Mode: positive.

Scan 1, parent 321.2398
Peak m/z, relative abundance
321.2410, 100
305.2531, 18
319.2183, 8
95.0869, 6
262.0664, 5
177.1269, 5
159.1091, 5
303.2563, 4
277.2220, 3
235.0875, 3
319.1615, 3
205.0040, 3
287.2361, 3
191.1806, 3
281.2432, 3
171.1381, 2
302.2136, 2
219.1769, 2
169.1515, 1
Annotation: Tentative composition C20H33O3+. This scan alone may not settle the call. It comes off at 6.6 min.

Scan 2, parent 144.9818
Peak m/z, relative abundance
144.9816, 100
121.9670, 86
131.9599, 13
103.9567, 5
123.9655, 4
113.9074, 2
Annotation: Reads as inorganic or metal-containing ion. Confidence 0.80. It comes off at 6.6 min.

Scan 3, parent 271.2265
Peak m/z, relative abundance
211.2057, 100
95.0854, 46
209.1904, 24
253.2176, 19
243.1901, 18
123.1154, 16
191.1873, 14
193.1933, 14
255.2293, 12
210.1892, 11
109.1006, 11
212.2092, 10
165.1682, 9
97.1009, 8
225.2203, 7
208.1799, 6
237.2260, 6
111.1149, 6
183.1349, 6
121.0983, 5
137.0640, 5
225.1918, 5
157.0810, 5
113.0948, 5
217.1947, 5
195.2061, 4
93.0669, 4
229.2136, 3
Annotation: Ion C16H31O3+, likely [M+H]+ of C16H30O3; structure open. Confidence 0.81. It comes off at 6.6 min.
Peak formulas, by exact mass: 95.0854: C7H11+ loss of C9H20O3; 97.1009: C7H13+ loss of C9H18O3; 109.1006: C8H13+ loss of C8H18O3; 113.0948: C7H13O+ loss of C9H18O2; 123.1154: C9H15+ loss of C7H16O3; 193.1933: C14H25+ loss of C2H6O3; 209.1904: C14H25O+ loss of C2H6O2; 211.2057: C14H27O+ loss of C2H4O2; 217.1947: C16H25+ loss of 3 H2O; 225.2203: C15H29O+ loss of CH2O2; 253.2176: C16H29O2+ loss of H2O

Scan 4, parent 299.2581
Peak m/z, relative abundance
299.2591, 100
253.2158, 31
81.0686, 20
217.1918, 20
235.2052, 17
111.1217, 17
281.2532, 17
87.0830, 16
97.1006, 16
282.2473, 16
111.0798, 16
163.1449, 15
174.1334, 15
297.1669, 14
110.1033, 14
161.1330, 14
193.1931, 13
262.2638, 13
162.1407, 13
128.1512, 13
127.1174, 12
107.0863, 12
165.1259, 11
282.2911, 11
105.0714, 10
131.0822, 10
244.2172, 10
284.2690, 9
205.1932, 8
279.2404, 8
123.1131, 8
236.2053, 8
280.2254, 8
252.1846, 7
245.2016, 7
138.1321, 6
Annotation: Tentative composition C18H35O3+. It comes off at 6.6 min.

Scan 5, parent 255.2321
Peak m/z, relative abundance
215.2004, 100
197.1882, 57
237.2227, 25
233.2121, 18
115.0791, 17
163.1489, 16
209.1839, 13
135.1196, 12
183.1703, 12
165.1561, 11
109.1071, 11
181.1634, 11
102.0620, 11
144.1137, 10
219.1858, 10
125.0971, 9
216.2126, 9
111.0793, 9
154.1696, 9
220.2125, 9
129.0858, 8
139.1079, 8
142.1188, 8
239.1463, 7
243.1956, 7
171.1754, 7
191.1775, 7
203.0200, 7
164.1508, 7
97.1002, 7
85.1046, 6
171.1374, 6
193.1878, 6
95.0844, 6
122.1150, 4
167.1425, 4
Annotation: Ion C16H31O2+, likely [M+H]+ of C16H30O2; structure open. Confidence 0.81. It comes off at 6.6 min.
Peak formulas, by exact mass: 95.0844: C7H11+ loss of C9H20O2; 97.1002: C7H13+ loss of C9H18O2; 111.0793: C7H11O+ loss of C9H20O; 125.0971: C8H13O+ loss of C8H18O; 167.1425: C11H19O+ loss of C5H12O; 171.1374: C10H19O2+ loss of C6H12; 171.1754: C11H23O+ loss of C5H8O; 191.1775: C14H23+ loss of C2H8O2; 197.1882: C13H25O+ loss of C3H6O; 215.2004: C13H27O2+ loss of C3H4; 237.2227: C16H29O+ loss of H2O

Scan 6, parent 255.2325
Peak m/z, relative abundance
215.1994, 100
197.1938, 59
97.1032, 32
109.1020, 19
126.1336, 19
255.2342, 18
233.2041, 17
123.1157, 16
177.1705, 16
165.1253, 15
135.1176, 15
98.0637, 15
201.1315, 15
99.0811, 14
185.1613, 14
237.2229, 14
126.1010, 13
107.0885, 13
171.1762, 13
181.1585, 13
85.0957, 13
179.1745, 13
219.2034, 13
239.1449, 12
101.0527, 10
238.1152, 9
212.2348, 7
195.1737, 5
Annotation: Ion C16H31O2+, likely [M+H]+ of C16H30O2; structure open. Some main peaks are unassigned, so the spectrum may be mixed. It comes off at 6.7 min.

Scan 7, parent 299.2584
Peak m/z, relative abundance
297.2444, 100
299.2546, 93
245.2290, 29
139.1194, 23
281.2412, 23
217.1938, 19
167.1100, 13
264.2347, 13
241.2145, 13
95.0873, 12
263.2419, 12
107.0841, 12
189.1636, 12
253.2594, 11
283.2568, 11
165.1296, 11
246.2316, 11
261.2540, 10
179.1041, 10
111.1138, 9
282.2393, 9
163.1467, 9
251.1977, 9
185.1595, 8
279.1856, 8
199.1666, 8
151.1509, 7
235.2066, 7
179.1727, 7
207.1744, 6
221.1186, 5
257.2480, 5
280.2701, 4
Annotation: Candidate ion formulas, none certain: C18H35O3+ (score 0.18, explains 27%). It comes off at 6.7 min.

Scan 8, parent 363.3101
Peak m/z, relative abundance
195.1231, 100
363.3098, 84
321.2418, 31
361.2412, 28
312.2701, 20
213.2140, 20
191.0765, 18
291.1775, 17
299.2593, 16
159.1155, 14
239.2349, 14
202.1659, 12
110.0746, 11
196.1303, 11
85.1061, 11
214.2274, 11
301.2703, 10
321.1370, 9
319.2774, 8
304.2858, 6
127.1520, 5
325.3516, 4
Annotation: [M+H]+ of C20H42O5; a weak lead is 3,6,9,12-Tetraoxatetracosan-1-ol, CCCCCCCCCCCCOCCOCCOCCOCCO or something close to it. It comes off at 6.7 min.

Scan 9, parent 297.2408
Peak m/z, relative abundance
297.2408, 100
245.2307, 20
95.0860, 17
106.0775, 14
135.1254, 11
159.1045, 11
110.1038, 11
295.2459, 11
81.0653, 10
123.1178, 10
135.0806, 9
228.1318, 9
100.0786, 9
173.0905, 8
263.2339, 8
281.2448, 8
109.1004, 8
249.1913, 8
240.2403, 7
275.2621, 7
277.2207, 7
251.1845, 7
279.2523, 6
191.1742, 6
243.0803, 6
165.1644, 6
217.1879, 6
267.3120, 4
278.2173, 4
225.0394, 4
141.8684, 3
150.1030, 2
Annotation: Composition C18H33O3+; not identified further. This scan alone may not settle the call. It comes off at 6.7 min.

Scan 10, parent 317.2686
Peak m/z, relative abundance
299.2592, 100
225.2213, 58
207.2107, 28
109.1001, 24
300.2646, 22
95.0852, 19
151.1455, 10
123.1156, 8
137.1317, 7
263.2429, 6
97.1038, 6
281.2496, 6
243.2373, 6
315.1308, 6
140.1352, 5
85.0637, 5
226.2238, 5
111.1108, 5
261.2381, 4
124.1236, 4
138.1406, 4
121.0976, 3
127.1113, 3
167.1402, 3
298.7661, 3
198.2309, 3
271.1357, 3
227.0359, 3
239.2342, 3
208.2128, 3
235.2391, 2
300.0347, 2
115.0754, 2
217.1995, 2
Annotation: Probably MG 15:0, C18H36O4, as [M+H]+. Confidence 0.79. It comes off at 6.8 min.
Peak formulas, by exact mass: 85.0637: C5H9O+; 95.0852: C7H11+; 109.1001: C8H13+; 123.1156: C9H15+ loss of C9H22O4; 137.1317: C10H17+ loss of C8H20O4; 207.2107: C15H27+ loss of C3H10O4; 225.2213: C15H29O+ loss of C3H8O3; 299.2592: C18H35O3+ loss of H2O

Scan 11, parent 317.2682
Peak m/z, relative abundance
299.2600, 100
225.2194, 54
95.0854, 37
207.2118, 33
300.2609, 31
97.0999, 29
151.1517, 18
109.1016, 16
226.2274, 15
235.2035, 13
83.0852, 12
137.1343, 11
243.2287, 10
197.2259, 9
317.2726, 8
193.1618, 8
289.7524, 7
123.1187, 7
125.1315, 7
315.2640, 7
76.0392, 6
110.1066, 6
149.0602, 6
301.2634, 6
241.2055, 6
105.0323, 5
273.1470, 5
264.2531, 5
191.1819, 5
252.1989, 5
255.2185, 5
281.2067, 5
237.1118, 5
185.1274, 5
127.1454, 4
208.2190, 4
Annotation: Probably MG 15:0, C18H36O4, as [M+H]+. Confidence 0.77. It comes off at 6.8 min.
Peak formulas, by exact mass: 83.0852: C6H11+; 95.0854: C7H11+; 97.0999: C7H13+; 109.1016: C8H13+; 125.1315: C9H17+ loss of C9H20O4; 197.2259: C14H29+ loss of C4H8O4; 207.2118: C15H27+ loss of C3H10O4; 225.2194: C15H29O+ loss of C3H8O3; 235.2035: C16H27O+ loss of C2H10O3; 299.2600: C18H35O3+ loss of H2O

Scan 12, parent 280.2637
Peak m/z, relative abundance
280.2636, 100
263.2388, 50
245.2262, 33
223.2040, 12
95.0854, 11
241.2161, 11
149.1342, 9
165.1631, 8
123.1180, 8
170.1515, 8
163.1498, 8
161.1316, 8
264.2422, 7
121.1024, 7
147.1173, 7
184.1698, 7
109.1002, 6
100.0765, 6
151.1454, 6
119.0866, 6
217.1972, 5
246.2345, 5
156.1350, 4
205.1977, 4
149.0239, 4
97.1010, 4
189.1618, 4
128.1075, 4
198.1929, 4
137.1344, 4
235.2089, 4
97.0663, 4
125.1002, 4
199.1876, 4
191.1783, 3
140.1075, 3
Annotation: Composition C18H34NO+; not identified further. It comes off at 6.8 min.

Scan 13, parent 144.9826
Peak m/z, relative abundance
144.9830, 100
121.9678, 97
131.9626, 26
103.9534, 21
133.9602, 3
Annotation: Likely iron adduct ion: FeC3H7NO2+. Confidence 0.95. It comes off at 6.8 min.

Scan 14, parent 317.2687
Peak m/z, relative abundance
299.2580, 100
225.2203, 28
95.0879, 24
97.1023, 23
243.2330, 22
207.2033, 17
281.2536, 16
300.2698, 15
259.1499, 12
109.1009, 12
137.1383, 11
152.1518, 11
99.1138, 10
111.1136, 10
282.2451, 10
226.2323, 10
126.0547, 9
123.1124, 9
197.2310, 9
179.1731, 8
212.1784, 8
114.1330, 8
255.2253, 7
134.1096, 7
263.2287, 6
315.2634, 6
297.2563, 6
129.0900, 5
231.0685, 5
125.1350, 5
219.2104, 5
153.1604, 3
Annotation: Probably MG 15:0, C18H36O4, as [M+H]+. Confidence 0.75. It comes off at 6.8 min.
Peak formulas, by exact mass: 97.1023: C7H13+; 109.1009: C8H13+; 129.0900: C7H13O2+ loss of C11H24O2; 219.2104: C16H27+ loss of C2H10O4; 225.2203: C15H29O+ loss of C3H8O3; 243.2330: C15H31O2+ loss of C3H6O2; 299.2580: C18H35O3+ loss of H2O

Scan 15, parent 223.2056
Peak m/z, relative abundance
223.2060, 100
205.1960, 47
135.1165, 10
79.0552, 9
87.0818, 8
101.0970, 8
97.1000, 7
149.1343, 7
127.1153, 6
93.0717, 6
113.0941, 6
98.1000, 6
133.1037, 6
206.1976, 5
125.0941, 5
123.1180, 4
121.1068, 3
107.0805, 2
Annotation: Ion C15H27O+, likely [M+H]+ of C15H26O; structure open. Confidence 0.87. It comes off at 6.9 min.
Peak formulas, by exact mass: 79.0552: C6H7+ loss of C9H20O; 97.1000: C7H13+ loss of C8H14O; 101.0970: C6H13O+ loss of C9H14; 123.1180: C9H15+ loss of C6H12O; 135.1165: C10H15+ loss of C5H12O; 205.1960: C15H25+ loss of H2O; 223.2060: C15H27O+ (precursor)
Possible structures for C15H26O [M+H]+ (probability): Guaiol(-), CC1CCC(C(C)(C)O)CC2=C1CCC2C 0.34; Patchoulol, CC1CCC2(O)C(C)(C)C3CCC2(C)C1C3 0.08; CC1=C2CCC(C)CC2C(C)(C)CC(O)C1 0.03; something else 0.55

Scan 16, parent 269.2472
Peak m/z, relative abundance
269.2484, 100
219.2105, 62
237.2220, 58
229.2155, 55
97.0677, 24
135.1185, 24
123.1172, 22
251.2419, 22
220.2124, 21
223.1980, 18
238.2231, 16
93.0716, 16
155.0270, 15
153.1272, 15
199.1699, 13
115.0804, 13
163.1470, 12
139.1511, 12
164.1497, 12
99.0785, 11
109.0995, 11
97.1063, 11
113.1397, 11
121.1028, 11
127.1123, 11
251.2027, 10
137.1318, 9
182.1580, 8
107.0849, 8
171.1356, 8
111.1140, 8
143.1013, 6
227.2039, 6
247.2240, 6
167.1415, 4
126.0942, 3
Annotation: Probably FA 16:1 methyl ester, C17H32O2, as [M+H]+. It comes off at 6.9 min.

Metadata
Sample origin: Homo sapiens
Instrument: maXis
Preparation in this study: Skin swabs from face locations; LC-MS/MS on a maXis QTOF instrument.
Treatment: Colgate facial cleanser
Material: facial skin swab
Time: day 14, 4 hours after use
Study: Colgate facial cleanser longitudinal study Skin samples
